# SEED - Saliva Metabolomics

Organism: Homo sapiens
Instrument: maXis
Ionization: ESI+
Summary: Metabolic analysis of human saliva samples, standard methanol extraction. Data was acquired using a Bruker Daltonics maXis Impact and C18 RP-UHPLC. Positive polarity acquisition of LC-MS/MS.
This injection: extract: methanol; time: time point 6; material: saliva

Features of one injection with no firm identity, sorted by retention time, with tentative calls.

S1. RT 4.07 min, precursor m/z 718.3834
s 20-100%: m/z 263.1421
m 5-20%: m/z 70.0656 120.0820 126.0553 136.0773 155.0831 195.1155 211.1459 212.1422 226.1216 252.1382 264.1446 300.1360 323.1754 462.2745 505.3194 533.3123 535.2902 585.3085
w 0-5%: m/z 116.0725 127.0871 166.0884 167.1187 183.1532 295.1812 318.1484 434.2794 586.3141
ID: By mass alone: 126.0553 C6H8NO2+, 70.0656 C4H8N+. Commonly read as 70.0656 (proline immonium), though other structures fit. No formula scored well. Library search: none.

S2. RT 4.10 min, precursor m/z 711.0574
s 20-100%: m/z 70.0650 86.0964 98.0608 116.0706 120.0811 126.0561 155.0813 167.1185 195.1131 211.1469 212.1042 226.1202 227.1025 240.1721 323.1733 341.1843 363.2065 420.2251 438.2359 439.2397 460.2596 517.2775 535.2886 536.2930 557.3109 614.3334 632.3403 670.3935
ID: By mass alone: 167.1185 C9H15N2O+, 120.0811 C8H10N+, 116.0706 C5H10NO2+, 98.0608 C5H8NO+, 86.0964 C5H12N+, 70.0650 C4H8N+. Commonly read as 120.0811 (phenylalanine immonium), 86.0964 (leucine or isoleucine immonium), 70.0650 (proline immonium), though other structures fit. No formula scored well. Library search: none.

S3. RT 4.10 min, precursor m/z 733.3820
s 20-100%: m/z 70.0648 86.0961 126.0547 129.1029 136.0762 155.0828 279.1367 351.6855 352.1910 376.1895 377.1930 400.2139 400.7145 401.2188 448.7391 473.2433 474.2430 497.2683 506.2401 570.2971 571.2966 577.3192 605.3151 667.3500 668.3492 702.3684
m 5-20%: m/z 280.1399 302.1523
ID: By mass alone: 136.0762 C8H10NO+, 86.0961 C5H12N+, 70.0648 C4H8N+. Commonly read as 136.0762 (tyrosine immonium), 86.0961 (leucine or isoleucine immonium), 70.0648 (proline immonium), though other structures fit. No formula scored well. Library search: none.

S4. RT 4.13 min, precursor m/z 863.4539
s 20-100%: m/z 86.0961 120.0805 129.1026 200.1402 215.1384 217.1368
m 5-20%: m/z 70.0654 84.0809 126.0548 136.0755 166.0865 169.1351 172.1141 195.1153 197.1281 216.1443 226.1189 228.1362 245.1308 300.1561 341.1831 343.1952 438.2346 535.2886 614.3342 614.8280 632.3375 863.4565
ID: By mass alone: 120.0805 C8H10N+, 86.0961 C5H12N+, 84.0809 C5H10N+, 70.0654 C4H8N+. Commonly read as 120.0805 (phenylalanine immonium), 86.0961 (leucine or isoleucine immonium), though other structures fit. No formula scored well. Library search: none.

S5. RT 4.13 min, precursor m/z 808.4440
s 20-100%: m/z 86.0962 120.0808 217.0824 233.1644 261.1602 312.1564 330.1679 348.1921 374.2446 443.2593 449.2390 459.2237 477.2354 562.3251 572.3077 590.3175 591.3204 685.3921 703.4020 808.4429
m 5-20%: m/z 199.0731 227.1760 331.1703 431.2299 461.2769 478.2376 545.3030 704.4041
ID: C38H62N7O12+; most likely C38H61N7O12 as [M+H]+. No structure assigned. Confidence 0.87.
Peak formulas, by exact mass: m/z 808.4429 precursor; m/z 703.4020 C35H55N6O9+ (loss of C3H7NO3); m/z 545.3030 C21H45N4O12+; m/z 374.2446 C21H32N3O3+; m/z 261.1602 C15H21N2O2+; m/z 233.1644 C14H21N2O+; m/z 227.1760 C12H23N2O2+; m/z 199.0731 C9H7N6+; m/z 120.0808 C8H10N+; m/z 86.0962 C5H12N+

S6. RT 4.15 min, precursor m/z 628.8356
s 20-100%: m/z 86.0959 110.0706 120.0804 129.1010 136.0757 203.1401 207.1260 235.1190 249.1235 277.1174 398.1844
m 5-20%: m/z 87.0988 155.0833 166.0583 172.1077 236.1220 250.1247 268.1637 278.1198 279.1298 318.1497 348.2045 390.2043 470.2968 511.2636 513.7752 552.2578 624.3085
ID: By mass alone: 120.0804 C8H10N+, 110.0706 C5H8N3+, 86.0959 C5H12N+. Commonly read as 120.0804 (phenylalanine immonium), 110.0706 (histidine immonium), 86.0959 (leucine or isoleucine immonium), though other structures fit. No formula scored well. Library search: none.

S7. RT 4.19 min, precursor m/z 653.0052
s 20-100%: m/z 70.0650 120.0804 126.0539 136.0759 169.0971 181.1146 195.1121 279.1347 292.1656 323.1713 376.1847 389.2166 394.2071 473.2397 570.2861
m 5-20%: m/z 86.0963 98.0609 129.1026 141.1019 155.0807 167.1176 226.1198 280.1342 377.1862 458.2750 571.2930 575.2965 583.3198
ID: By mass alone: 120.0804 C8H10N+, 98.0609 C5H8NO+, 86.0963 C5H12N+, 70.0650 C4H8N+. Commonly read as 120.0804 (phenylalanine immonium), 70.0650 (proline immonium), though other structures fit. No formula scored well. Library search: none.

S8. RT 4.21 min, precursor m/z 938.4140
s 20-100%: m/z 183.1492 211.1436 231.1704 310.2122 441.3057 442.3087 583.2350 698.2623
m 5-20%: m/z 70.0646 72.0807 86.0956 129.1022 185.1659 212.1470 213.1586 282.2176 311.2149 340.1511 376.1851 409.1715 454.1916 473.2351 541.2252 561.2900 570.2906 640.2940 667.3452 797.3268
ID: By mass alone: 86.0956 C5H12N+, 72.0807 C4H10N+, 70.0646 C4H8N+. No formula scored well. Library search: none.

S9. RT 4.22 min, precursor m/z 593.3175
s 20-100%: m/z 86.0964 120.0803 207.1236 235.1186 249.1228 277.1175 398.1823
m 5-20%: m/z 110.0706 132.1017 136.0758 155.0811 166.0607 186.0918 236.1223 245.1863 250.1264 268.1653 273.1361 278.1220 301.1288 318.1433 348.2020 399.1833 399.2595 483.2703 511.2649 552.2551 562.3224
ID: By mass alone: 120.0803 C8H10N+, 110.0706 C5H8N3+, 86.0964 C5H12N+. Commonly read as 120.0803 (phenylalanine immonium), 110.0706 (histidine immonium), 86.0964 (leucine or isoleucine immonium), though other structures fit. No formula scored well. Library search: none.

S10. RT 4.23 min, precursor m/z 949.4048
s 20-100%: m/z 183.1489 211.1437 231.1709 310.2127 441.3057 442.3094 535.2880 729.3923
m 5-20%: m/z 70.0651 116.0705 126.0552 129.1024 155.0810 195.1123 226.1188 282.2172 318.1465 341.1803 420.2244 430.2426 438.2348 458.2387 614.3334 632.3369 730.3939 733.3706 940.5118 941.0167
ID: By mass alone: 126.0552 C6H8NO2+, 116.0705 C5H10NO2+, 70.0651 C4H8N+. No formula scored well. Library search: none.

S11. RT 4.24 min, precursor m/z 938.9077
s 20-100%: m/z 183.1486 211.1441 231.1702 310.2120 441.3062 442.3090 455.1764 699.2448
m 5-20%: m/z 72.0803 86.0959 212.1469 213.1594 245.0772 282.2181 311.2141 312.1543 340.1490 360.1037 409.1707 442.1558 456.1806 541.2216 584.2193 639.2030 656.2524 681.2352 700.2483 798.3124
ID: By mass alone: 86.0959 C5H12N+, 72.0803 C4H10N+. No formula scored well. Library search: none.

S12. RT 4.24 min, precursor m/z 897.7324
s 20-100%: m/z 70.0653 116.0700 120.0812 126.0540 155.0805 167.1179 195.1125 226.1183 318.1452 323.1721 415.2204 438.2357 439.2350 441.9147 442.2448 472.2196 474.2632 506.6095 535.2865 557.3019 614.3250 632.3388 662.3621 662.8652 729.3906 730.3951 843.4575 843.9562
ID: By mass alone: 120.0812 C8H10N+, 116.0700 C5H10NO2+, 70.0653 C4H8N+. Commonly read as 120.0812 (phenylalanine immonium), 70.0653 (proline immonium), though other structures fit. No formula scored well. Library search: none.

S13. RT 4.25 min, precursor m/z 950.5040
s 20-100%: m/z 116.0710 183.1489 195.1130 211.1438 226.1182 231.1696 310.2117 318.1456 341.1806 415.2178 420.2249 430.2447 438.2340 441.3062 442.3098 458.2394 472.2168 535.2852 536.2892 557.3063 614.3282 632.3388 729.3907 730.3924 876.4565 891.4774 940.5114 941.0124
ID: By mass alone: 116.0710 C5H10NO2+. No formula scored well. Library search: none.

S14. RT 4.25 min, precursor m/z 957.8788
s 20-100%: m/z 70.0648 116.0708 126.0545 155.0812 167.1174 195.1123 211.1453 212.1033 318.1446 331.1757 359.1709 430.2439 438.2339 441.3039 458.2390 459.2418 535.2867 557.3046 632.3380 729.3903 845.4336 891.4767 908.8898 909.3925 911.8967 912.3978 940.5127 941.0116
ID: By mass alone: 116.0708 C5H10NO2+, 70.0648 C4H8N+. Commonly read as 70.0648 (proline immonium), though other structures fit. No formula scored well. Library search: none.

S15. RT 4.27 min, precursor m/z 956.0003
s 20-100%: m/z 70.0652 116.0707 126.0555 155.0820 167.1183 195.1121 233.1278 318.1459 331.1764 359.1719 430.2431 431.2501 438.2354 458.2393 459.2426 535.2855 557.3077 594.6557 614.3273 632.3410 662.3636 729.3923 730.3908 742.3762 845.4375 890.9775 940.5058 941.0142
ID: By mass alone: 167.1183 C9H15N2O+, 126.0555 C6H8NO2+, 116.0707 C5H10NO2+, 70.0652 C4H8N+. Commonly read as 70.0652 (proline immonium), though other structures fit. No formula scored well. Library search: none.

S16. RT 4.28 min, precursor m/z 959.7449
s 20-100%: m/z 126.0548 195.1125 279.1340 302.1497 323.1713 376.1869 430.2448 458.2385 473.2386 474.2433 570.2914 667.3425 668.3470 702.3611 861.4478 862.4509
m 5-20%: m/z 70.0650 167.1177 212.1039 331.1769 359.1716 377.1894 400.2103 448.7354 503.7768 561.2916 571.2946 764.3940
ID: By mass alone: 70.0650 C4H8N+. Commonly read as 70.0650 (proline immonium), though other structures fit. No formula scored well. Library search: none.

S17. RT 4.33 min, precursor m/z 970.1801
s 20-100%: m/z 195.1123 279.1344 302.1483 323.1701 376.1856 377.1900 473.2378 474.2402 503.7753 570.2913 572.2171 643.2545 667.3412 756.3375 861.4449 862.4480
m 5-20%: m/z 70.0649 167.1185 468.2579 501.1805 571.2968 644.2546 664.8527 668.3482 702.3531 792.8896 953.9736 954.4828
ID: By mass alone: 167.1185 C9H15N2O+, 70.0649 C4H8N+. Commonly read as 70.0649 (proline immonium), though other structures fit. No formula scored well. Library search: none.

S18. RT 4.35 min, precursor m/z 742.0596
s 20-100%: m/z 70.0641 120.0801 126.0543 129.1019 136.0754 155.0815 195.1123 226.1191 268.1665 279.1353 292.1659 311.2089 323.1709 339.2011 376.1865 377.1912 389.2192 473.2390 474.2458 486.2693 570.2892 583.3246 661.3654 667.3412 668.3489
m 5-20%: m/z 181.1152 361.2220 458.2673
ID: By mass alone: 120.0801 C8H10N+, 70.0641 C4H8N+. Commonly read as 120.0801 (phenylalanine immonium), 70.0641 (proline immonium), though other structures fit. No formula scored well. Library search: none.

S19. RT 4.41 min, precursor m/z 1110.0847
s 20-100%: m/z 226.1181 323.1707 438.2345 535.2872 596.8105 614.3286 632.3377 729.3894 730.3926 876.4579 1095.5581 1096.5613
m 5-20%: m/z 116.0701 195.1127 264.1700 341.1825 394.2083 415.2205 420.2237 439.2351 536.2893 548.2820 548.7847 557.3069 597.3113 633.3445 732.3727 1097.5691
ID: By mass alone: 116.0701 C5H10NO2+. No formula scored well. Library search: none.
